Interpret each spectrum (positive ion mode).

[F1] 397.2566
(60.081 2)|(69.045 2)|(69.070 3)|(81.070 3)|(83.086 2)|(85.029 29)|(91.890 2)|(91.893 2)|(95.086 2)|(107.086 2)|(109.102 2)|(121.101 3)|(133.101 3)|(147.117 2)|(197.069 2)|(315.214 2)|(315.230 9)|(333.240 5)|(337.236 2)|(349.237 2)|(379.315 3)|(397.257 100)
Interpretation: Precursor loses CH2O2 + H2O to 333.240. Ion C20H38NaO6+, likely [M+Na]+ of C20H38O6; structure open. Another ion of the same compound would help confirm this. Retention 281 s.

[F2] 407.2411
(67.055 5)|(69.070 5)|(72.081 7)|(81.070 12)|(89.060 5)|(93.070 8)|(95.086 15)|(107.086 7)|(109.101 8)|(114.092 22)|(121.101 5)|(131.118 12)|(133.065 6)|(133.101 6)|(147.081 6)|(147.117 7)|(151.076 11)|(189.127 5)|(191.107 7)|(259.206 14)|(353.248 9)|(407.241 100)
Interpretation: Candidate ion formulas, none certain: C19H31N6O4+, score 0.80. The first would be C19H30N6O4 as [M+H]+. Assuming C19H31N6O4+: peaks explained: 151.076 C9H11O2+, 131.118 C6H15N2O+, 114.092 C6H12NO+, 95.086 C7H11+, 93.070 C7H9+, 81.070 C6H9+. Retention 281 s.

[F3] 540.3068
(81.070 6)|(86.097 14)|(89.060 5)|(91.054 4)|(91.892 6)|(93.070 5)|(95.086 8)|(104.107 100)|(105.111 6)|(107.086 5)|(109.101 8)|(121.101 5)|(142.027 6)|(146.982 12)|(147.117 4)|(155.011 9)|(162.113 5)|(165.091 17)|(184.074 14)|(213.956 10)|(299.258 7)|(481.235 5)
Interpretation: Peaks explained: 165.091 C10H13O2+, 146.982 C2H5NaO4P+, 109.101 C8H13+, 104.107 C5H14NO+, 95.086 C7H11+, 86.097 C5H12N+. A weak lead: LPC 18:3, C26H48NO7P, [M+Na]+. Retention 282 s.

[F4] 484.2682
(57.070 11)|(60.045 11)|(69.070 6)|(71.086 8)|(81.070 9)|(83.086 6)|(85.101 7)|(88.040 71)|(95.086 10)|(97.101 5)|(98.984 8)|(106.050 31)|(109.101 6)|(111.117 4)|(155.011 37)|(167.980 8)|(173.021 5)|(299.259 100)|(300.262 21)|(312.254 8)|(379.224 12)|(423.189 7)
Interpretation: Fragments: 299.259 C18H35O3+, 155.011 C3H8O5P+, 106.050 C3H8NO3+, 88.040 C3H6NO2+. A weak lead: LPS 15:0, C21H42NO9P, [M+H]+. Retention 282 s.

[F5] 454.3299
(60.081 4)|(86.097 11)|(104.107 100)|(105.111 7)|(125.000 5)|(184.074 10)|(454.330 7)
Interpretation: Peaks explained: 184.074 C5H15NO4P+, 104.107 C5H14NO+, 86.097 C5H12N+. Likely the lipid LPC O-14:0 (C22H48NO6P, [M+H]+). Retention 282 s.

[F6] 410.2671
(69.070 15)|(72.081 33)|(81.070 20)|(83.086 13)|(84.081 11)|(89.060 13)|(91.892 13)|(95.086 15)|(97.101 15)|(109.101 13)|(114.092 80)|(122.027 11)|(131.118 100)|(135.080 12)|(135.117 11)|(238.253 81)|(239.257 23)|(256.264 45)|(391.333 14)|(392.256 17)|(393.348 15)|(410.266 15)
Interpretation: Precursor loses H2O to 392.256. Composition C19H41NO6P+; not identified further. A better scan would help confirm this. Retention 283 s.

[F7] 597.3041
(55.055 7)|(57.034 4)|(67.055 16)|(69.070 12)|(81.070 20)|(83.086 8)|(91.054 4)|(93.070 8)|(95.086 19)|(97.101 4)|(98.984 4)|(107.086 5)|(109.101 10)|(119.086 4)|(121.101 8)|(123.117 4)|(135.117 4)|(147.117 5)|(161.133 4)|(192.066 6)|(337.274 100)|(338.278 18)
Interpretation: Main product ions: 337.274 C21H37O3+, 95.086 C7H11+, 81.070 C6H9+. A weak lead: LPI 18:2, C27H49O12P, [M+H]+. Retention 283 s.

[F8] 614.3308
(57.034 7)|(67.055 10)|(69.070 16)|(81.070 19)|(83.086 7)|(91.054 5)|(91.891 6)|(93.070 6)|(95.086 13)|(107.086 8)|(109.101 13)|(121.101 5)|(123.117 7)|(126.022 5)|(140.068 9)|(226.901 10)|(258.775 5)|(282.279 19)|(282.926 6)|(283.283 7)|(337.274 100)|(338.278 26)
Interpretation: Fragment formulas: 337.274 C21H37O3+, 282.279 C18H36NO+, 109.101 C8H13+, 95.086 C7H11+, 81.070 C6H9+, 69.070 C5H9+. A weak lead: LPI 18:2, C27H49O12P, [M+NH4]+. Retention 284 s.

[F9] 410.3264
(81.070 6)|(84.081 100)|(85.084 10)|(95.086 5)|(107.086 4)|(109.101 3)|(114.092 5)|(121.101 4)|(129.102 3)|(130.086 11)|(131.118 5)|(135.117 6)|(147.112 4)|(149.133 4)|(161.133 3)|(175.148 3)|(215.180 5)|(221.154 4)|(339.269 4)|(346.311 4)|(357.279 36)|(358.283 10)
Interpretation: Composition C24H44NO4+; not identified further. A better scan would help confirm this. Retention 287 s.

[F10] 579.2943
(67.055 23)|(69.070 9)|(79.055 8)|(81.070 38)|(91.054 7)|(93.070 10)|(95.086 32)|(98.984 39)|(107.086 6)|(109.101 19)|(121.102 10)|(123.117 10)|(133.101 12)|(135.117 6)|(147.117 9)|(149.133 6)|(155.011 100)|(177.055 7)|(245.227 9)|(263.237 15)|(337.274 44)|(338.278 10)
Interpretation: Peaks explained: 337.274 C21H37O3+, 155.011 C3H8O5P+. Tentative composition C27H48O11P+. Likely class: Glycerophospholipids. Retention 289 s.

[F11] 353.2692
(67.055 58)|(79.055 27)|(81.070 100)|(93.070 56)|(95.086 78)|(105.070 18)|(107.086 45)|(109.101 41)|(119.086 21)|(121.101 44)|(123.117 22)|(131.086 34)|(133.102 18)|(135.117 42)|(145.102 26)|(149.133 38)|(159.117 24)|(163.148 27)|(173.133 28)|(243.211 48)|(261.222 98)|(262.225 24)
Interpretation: Fragment formulas: 261.222 C18H29O+, 243.211 C18H27+, 95.086 C7H11+, 93.070 C7H9+, 81.070 C6H9+, 67.055 C5H7+. A weak lead: MG 18:3, C21H36O4, [M+H]+. Retention 289 s.

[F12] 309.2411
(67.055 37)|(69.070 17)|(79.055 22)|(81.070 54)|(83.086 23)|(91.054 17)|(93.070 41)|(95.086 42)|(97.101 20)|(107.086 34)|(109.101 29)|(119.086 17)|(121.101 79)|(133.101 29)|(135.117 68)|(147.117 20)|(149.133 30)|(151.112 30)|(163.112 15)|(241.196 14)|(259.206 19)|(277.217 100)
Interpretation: Small ions: 135.117 C10H15+, 95.086 C7H11+, 81.070 C6H9+. Retention 290 s.

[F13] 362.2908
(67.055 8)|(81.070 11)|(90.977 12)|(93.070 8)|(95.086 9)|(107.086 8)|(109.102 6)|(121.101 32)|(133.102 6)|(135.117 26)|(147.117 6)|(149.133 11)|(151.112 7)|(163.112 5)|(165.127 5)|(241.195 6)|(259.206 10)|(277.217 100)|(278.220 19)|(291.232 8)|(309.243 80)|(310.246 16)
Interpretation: Main product ions: 309.243 C19H33O3+, 277.217 C18H29O2+. A weak lead: FA 18:1;O3 methyl ester, C19H36O5, [M+NH4]+. Retention 291 s.

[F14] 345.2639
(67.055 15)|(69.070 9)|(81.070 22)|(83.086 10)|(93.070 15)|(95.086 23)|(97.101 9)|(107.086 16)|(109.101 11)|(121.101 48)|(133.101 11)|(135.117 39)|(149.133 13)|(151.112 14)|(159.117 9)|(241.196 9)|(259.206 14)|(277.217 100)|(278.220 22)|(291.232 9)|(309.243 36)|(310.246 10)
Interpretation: Precursor loses 2 H2O to 309.243. Fragment formulas: 309.243 C19H33O3+, 277.217 C18H29O2+, 135.117 C10H15+, 95.086 C7H11+. A weak lead: FA 18:1;O3 methyl ester, C19H36O5, [M+H]+. Retention 291 s.

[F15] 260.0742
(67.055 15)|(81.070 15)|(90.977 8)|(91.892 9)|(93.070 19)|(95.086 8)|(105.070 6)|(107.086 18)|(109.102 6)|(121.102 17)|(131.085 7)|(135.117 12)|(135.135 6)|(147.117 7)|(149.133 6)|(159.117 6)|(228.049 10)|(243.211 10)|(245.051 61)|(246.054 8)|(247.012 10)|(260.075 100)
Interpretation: Precursor loses CH4O to 228.049. Peaks explained: 107.086 C8H11+, 93.070 C7H9+. Tentative composition C14H14NO2S+. Retention 292 s.

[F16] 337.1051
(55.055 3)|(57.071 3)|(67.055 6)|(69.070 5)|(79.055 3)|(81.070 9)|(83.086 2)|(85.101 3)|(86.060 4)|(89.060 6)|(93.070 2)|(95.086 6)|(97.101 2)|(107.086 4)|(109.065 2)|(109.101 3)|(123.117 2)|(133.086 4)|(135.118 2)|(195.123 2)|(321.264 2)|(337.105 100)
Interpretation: Fragment formulas: 95.086 C7H11+, 81.070 C6H9+, 69.070 C5H9+, 67.055 C5H7+. Ion C18H18NaO5+, likely [M+Na]+ of C18H18O5; structure open. Retention 292 s.

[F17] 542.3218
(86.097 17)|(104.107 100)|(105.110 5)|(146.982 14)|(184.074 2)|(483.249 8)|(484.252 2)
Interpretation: Assigned ions: 483.249 C23H41NaO7P+, 146.982 C2H5NaO4P+, 104.107 C5H14NO+, 86.097 C5H12N+. Ion C26H50NNaO7P+, likely [M+Na]+ of C26H50NO7P; structure open. Likely class: Glycerophospholipids. Retention 292 s.

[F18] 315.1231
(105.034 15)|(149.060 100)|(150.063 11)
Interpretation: Assigned ions: 149.060 C9H9O2+, 105.034 C7H5O+. Likely Diethylene glycol dibenzoate, O=C(OCCOCCOC(=O)c1ccccc1)c1ccccc1 (C18H18O5, [M+H]+). Retention 293 s.
Structure candidates for C18H18O5 [M+H]+, most likely first: Diethylene glycol dibenzoate, O=C(OCCOCCOC(=O)c1ccccc1)c1ccccc1 0.84; not listed 0.16

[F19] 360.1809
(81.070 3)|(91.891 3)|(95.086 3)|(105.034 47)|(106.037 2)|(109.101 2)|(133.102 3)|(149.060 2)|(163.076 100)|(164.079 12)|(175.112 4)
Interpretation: Assigned ions: 163.076 C10H11O2+, 105.034 C7H5O+. [M+NH4]+ of C20H22O5; best candidate, uncertain: Di(propylene glycol) dibenzoate, CC(COCC(C)OC(=O)c1ccccc1)OC(=O)c1ccccc1. Retention 293 s.
Structure candidates for C20H22O5 [M+NH4]+, most likely first: Di(propylene glycol) dibenzoate, CC(COCC(C)OC(=O)c1ccccc1)OC(=O)c1ccccc1 0.62; 2-(2-benzoyloxypropoxy)propyl benzoate, CC(COC(=O)c1ccccc1)OCC(C)OC(=O)c1ccccc1 0.14; 2-(1-benzoyloxypropan-2-yloxy)propyl benzoate, CC(COC(=O)c1ccccc1)OC(C)COC(=O)c1ccccc1 0.06; 3-(3-benzoyloxypropoxy)propyl benzoate, O=C(OCCCOCCCOC(=O)c1ccccc1)c1ccccc1 0.04; not listed 0.14

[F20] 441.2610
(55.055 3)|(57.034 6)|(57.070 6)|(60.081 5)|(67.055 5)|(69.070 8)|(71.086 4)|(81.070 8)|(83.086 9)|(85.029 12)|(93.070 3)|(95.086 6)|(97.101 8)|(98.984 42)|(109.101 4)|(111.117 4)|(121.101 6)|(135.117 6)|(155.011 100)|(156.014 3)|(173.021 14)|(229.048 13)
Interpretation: Main product ions: 229.048 C6H14O7P+, 173.021 C3H10O6P+, 155.011 C3H8O5P+, 98.984 H4O4P+. A weak lead: LPG O-14:1, C20H41O8P, [M+H]+. Retention 294 s.

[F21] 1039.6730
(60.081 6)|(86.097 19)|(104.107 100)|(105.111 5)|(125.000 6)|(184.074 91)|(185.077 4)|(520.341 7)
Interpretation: Fragments: 184.074 C5H15NO4P+, 104.107 C5H14NO+. Tentative composition C52H101N2O14P2+. Likely class: Glycerophospholipids. Retention 295 s.

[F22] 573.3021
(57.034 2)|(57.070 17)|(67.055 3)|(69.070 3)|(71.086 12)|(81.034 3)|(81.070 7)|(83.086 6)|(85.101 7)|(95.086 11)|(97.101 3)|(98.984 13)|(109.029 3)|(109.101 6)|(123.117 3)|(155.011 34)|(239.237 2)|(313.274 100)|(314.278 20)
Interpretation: Assigned ions: 313.274 C19H37O3+, 155.011 C3H8O5P+, 98.984 H4O4P+, 95.086 C7H11+, 71.086 C5H11+, 57.070 C4H9+. Likely the lipid LPI 16:0 (C25H49O12P, [M+H]+). Retention 296 s.

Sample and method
Sample origin: Mus musculus
Instrument: Q Exactive
Material: feces
Method: C18 positive mode DDA Q Exactive
Title: Maternal Infant Mouse Antibiotics
